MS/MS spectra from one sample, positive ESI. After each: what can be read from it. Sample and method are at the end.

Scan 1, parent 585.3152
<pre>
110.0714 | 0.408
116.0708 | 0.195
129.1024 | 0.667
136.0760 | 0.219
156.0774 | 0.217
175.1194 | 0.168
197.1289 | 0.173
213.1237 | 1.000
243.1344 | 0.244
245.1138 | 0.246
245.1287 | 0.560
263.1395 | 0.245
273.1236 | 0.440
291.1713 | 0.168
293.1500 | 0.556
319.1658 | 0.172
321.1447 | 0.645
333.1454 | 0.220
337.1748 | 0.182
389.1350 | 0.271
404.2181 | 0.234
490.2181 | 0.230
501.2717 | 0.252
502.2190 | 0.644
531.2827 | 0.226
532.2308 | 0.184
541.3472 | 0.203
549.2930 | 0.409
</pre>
Mass differences fit 2 H2O to 549.2930, 3 H2O to 531.2827. Low-mass fragments fit 136.0760 C8H10NO+, 116.0708 C5H10NO2+, 110.0714 C5H8N3+. RT = 2.1 min

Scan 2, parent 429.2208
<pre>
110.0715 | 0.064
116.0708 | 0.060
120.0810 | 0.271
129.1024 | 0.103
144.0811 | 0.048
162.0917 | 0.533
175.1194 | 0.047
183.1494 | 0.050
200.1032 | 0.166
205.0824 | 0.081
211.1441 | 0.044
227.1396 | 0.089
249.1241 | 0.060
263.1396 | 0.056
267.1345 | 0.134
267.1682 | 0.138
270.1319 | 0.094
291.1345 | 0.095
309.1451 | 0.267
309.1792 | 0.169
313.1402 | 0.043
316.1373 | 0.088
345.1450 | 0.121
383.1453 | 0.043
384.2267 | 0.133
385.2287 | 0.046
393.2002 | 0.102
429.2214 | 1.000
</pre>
Mass differences fit 2 H2O to 393.2002, C6H10O5 to 267.1682. Low-mass fragments fit 144.0811 C10H10N+, 116.0708 C5H10NO2+, 110.0715 C5H8N3+. Ranked ion formulas (unconfirmed): C19H30N6NaO4+ 0.18. RT = 2.1 min

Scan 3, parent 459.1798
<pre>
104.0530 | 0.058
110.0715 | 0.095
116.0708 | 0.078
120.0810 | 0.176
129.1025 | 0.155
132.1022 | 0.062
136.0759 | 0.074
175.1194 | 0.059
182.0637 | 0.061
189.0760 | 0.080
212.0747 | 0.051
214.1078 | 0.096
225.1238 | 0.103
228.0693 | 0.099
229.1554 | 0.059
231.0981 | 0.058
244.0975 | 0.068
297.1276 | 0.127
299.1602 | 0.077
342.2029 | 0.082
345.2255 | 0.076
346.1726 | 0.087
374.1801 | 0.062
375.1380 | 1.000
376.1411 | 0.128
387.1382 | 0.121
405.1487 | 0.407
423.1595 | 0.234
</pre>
Mass differences fit 2 H2O to 423.1595, 3 H2O to 405.1487, C6H10O5 to 297.1276. Low-mass fragments fit 136.0759 C8H10NO+, 132.1022 C6H14NO2+, 116.0708 C5H10NO2+, 110.0715 C5H8N3+. Ranked ion formulas (unconfirmed): C20H31N2O8S+ 0.39. RT = 2.1 min

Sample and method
Mass spectrometer: Q Exactive
Run type: medium control
Method: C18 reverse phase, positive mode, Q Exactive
Extract: methanol-water (1:1)
Study: Populus trees 153 microbial isolates
Keywords: Populus tree, Plant-microbiome
